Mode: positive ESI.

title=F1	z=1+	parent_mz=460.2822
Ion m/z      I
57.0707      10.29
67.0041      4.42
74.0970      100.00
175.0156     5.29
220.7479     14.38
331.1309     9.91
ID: Low-mass fragments fit 74.0970 C4H12N+. Tentative formulas, best first: C23H43NO6P+ (score 0.34, explains 63%). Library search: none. RT = 6.3 min

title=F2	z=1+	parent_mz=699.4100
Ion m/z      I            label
87.0445      6.34         C4H7O2+
89.0602      49.88
91.0545      2.04
105.0702     100.00       C8H9+
121.0649     18.71        C8H9O+
131.0856     5.55         C10H11+
133.0861     21.39
147.0803     10.85        C10H11O+
149.0955     2.81
165.0906     3.16
177.1111     2.35
225.1274     14.70        C16H17O+
269.1552     2.73
ID: Tentative composition C40H59O10+. The call may need more than this one scan. RT = 5.6 min

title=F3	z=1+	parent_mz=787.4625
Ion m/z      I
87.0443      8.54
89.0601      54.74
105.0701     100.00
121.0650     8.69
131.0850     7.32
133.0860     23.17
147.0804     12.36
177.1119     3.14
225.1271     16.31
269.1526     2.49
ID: Low-mass fragments fit 147.0804 C10H11O+, 133.0860 C6H13O3+, 121.0650 C8H9O+, 105.0701 C8H9+, 89.0601 C4H9O2+, 87.0443 C4H7O2+. Often a marker: 133.0860 (polyethylene glycol unit), 89.0601 (polyethylene glycol unit); isomers are possible. No confident formula. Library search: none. RT = 5.5 min

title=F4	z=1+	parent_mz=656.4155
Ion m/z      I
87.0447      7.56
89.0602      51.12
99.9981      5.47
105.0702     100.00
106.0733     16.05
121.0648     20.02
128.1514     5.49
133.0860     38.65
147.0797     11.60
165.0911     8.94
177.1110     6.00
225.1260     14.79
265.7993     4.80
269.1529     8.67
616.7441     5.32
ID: Low-mass fragments fit 133.0860 C6H13O3+, 121.0648 C8H9O+, 105.0702 C8H9+, 89.0602 C4H9O2+, 87.0447 C4H7O2+. Often a marker: 133.0860 (polyethylene glycol unit), 89.0602 (polyethylene glycol unit); isomers are possible. No confident formula. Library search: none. RT = 5.6 min

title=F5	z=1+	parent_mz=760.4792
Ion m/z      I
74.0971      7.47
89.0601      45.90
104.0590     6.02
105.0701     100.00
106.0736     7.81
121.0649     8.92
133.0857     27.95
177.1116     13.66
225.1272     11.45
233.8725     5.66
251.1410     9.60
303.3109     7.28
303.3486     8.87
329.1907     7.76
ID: Low-mass fragments fit 133.0857 C6H13O3+, 121.0649 C8H9O+, 105.0701 C8H9+, 89.0601 C4H9O2+. Often a marker: 133.0857 (polyethylene glycol unit), 89.0601 (polyethylene glycol unit); isomers are possible. No confident formula. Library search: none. RT = 5.8 min

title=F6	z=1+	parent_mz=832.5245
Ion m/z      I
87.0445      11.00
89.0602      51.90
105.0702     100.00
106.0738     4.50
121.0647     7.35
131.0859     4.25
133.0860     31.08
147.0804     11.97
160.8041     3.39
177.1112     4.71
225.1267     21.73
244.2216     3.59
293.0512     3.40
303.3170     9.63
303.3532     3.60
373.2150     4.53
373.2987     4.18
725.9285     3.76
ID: Low-mass fragments fit 147.0804 C10H11O+, 133.0860 C6H13O3+, 121.0647 C8H9O+, 105.0702 C8H9+, 89.0602 C4H9O2+, 87.0445 C4H7O2+. Often a marker: 133.0860 (polyethylene glycol unit), 89.0602 (polyethylene glycol unit); isomers are possible. No confident formula. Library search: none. RT = 5.5 min

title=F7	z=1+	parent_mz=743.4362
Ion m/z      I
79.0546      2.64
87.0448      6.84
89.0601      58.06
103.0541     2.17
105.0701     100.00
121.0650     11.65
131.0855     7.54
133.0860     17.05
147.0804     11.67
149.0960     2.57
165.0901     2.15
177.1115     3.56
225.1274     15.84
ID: Tentative formulas, best first: C42H63O11+ (score 0.76, explains 80%). The first would be C42H62O11 as [M+H]+. Under C42H63O11+: main product ions: 225.1274 C16H17O+, 147.0804 C10H11O+, 131.0855 C10H11+, 121.0650 C8H9O+, 105.0701 C8H9+, 87.0448 C4H7O2+. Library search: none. RT = 5.6 min

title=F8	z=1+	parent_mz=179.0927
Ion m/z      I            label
56.0134      4.76         C2H2NO+
83.9582      4.94
95.0607      27.81        C5H7N2+ (C3H4N2O lost)
96.0555      5.74         C4H6N3+ (C4H5NO lost)
104.1320     4.65
111.1028     5.15
120.0554     6.98         C6H6N3+ (C2H5NO lost)
137.0821     100.00       C6H9N4+ (C2H2O lost)
161.0954     6.23
179.0922     18.88        C8H11N4O+ (precursor)
ID: C8H11N4O+; most likely C8H10N4O as [M+H]+. No structure assigned. RT = 6.4 min

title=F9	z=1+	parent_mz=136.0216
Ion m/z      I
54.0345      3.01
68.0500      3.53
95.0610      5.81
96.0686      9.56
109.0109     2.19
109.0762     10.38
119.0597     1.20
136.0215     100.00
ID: Tentative composition C7H6NS+. RT = 7.2 min

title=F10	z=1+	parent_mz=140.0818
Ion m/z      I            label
56.0501      3.19
57.0454      8.39         C2H5N2+ (C4H5NO lost)
57.9353      3.97
58.0294      24.74        C2H4NO+ (C4H6N2 lost)
71.0609      6.19         C3H7N2+ (C3H3NO lost)
79.0812      2.98
81.0454      3.32
90.9432      2.67
95.0606      5.93         C5H7N2+ (CH3NO lost)
98.0716      100.00       C4H8N3+ (C2H2O lost)
99.0555      9.97         C4H7N2O+ (C2H3N lost)
111.9677     2.95
116.9721     21.89
122.0714     63.09        C6H8N3+ (H2O lost)
140.0819     23.50        C6H10N3O+ (precursor)
ID: C6H10N3O+; most likely C6H9N3O as [M+H]+. No structure assigned. RT = 7.4 min

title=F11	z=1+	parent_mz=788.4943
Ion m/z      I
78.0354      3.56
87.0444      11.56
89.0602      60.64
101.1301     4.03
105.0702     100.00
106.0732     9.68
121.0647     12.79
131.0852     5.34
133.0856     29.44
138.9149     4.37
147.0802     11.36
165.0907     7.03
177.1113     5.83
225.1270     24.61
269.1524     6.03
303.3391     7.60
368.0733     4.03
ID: Low-mass fragments fit 121.0647 C8H9O+, 105.0702 C8H9+, 89.0602 C4H9O2+, 87.0444 C4H7O2+. Often a marker: 89.0602 (polyethylene glycol unit); isomers are possible. No confident formula. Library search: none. RT = 5.6 min

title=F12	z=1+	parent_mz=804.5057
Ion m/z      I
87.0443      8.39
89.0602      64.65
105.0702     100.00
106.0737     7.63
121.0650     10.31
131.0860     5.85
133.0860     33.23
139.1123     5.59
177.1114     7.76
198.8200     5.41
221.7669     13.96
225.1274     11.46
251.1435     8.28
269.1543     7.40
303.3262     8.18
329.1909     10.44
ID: Low-mass fragments fit 139.1123 C9H15O+, 133.0860 C6H13O3+, 131.0860 C10H11+, 121.0650 C8H9O+, 105.0702 C8H9+, 89.0602 C4H9O2+, 87.0443 C4H7O2+. Often a marker: 133.0860 (polyethylene glycol unit), 89.0602 (polyethylene glycol unit); isomers are possible. No confident formula. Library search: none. RT = 5.8 min

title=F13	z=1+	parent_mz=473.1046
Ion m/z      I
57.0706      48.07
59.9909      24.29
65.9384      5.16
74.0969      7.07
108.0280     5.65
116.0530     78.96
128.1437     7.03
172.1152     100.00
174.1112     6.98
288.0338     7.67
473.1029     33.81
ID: Low-mass fragments fit 128.1437 C8H18N+, 74.0969 C4H12N+. No confident formula. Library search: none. RT = 6.5 min

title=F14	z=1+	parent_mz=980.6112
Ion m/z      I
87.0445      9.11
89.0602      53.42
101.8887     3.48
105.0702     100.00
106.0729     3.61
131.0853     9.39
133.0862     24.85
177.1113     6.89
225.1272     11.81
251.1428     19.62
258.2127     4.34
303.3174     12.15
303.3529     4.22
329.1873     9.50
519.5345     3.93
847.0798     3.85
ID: Low-mass fragments fit 133.0862 C6H13O3+, 131.0853 C10H11+, 105.0702 C8H9+, 89.0602 C4H9O2+, 87.0445 C4H7O2+. Often a marker: 133.0862 (polyethylene glycol unit), 89.0602 (polyethylene glycol unit); isomers are possible. No confident formula. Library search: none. RT = 5.8 min

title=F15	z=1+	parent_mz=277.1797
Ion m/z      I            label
57.0706      19.95        C4H9+
67.0546      2.51
81.0700      2.76
93.0701      3.90
177.1276     2.18
179.1066     16.59        C11H15O2+ (C6H10O lost)
219.1378     3.40
235.1691     100.00       C15H23O2+ (C2H2O lost)
277.1799     52.49        C17H25O3+ (precursor)
ID: Tentatively (2,6-ditert-butyl-4-formylphenyl) acetate, CC(=O)Oc1c(C(C)(C)C)cc(C=O)cc1C(C)(C)C or a related isomer (C17H24O3, [M+H]+). RT = 5.6 min.
Structure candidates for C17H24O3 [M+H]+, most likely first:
(2,6-ditert-butyl-4-formylphenyl) acetate, CC(=O)Oc1c(C(C)(C)C)cc(C=O)cc1C(C)(C)C 0.24
(2,4-ditert-butyl-6-formylphenyl) acetate, CC(=O)Oc1c(C=O)cc(C(C)(C)C)cc1C(C)(C)C 0.05
(3,6-ditert-butyl-2-formylphenyl) acetate, CC(=O)Oc1c(C(C)(C)C)ccc(C(C)(C)C)c1C=O 0.03
CC(=O)OC=C1C=C(C(C)(C)C)C(=O)C(C(C)(C)C)=C1 0.03
not listed 0.65

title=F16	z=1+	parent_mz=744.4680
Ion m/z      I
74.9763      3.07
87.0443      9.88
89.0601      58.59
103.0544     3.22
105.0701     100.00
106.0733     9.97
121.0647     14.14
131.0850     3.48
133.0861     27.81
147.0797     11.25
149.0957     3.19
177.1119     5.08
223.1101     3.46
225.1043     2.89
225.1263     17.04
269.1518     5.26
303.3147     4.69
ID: Low-mass fragments fit 133.0861 C6H13O3+, 121.0647 C8H9O+, 105.0701 C8H9+, 89.0601 C4H9O2+, 87.0443 C4H7O2+. Often a marker: 133.0861 (polyethylene glycol unit), 89.0601 (polyethylene glycol unit); isomers are possible. No confident formula. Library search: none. RT = 5.6 min

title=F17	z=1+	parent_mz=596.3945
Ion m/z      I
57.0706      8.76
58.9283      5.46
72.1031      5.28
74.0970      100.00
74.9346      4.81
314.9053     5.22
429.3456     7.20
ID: Low-mass fragments fit 74.0970 C4H12N+. Tentative formulas, best first: C36H54NO6+ (score 0.30, explains 51%). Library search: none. RT = 5.6 min

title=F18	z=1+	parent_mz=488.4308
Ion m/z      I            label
57.0706      10.57        C4H9+
74.0970      100.00
107.9072     4.69
111.9233     4.10
303.3102     4.69
405.3014     4.07
ID: Tentative composition C28H58NO5+. RT = 6.1 min

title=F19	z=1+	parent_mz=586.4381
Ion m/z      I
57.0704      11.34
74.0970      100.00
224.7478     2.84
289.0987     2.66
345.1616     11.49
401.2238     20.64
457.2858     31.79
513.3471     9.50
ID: Low-mass fragments fit 74.0970 C4H12N+, 57.0704 C4H9+. No confident formula. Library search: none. RT = 6.5 min

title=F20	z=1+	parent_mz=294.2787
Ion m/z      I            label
55.0549      6.19         C4H7+
57.0705      5.47         C4H9+
67.0548      6.74         C5H7+
69.0704      10.52        C5H9+
71.0859      3.78         C5H11+
81.0701      13.62        C6H9+
83.0859      12.13        C6H11+
95.0859      15.87        C7H11+
97.1014      9.31         C7H13+
109.1016     6.85         C8H13+
114.0916     3.13         C6H12NO+
119.0853     3.38         C9H11+
121.1014     7.59         C9H13+
123.1172     3.08         C9H15+
135.1165     4.98         C10H15+
149.1328     3.63         C11H17+
265.2521     6.07
294.2790     100.00       C19H36NO+ (precursor)
ID: C19H36NO+; most likely C19H35NO as [M+H]+. No structure assigned. A better scan would help confirm this. RT = 5.9 min.
Structure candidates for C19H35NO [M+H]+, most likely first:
hydroxy perhexiline, OC1CCC(C(CC2CCCCN2)C2CCCCC2)CC1 0.24
not listed 0.76

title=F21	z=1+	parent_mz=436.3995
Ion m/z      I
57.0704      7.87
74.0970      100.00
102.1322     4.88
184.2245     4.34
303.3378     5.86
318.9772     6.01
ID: Low-mass fragments fit 74.0970 C4H12N+, 57.0704 C4H9+. No confident formula. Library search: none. RT = 5.7 min

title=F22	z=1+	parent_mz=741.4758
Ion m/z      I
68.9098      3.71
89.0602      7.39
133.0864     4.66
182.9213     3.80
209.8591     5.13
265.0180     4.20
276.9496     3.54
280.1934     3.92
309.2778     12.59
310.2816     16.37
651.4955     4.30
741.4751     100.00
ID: Low-mass fragments fit 133.0864 C6H13O3+, 89.0602 C4H9O2+. Often a marker: 133.0864 (polyethylene glycol unit), 89.0602 (polyethylene glycol unit); isomers are possible. No confident formula. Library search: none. RT = 6.1 min

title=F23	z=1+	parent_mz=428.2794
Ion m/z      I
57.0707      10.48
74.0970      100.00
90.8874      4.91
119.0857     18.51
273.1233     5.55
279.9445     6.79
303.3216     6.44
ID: Tentative formulas, best first: C26H38NO4+ (score 0.68, explains 52%). The first would be C26H37NO4 as [M+H]+. Under C26H38NO4+: main product ions: 119.0857 C9H11+, 74.0970 C4H12N+, 57.0707 C4H9+. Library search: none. RT = 5.6 min

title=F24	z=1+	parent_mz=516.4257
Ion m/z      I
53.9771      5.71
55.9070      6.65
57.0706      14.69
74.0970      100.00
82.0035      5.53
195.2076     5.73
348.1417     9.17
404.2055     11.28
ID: Low-mass fragments fit 74.0970 C4H12N+. Tentative formulas, best first: C29H58NO6+ (score 0.44, explains 33%). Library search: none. RT = 6.2 min

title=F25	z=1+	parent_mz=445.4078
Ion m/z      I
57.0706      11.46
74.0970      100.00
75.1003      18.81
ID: Tentative composition C26H54NO4+. What was isolated is the M+1 isotope of that ion. RT = 6.3 min

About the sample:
Source: Escherichia coli
Instrument: Q Exactive HF
This injection: material: cell extract; extract: ethyl acetate, resuspended in 50% methanol; treatment: no protein control; strain: BW25113; genotype: wild type
Title: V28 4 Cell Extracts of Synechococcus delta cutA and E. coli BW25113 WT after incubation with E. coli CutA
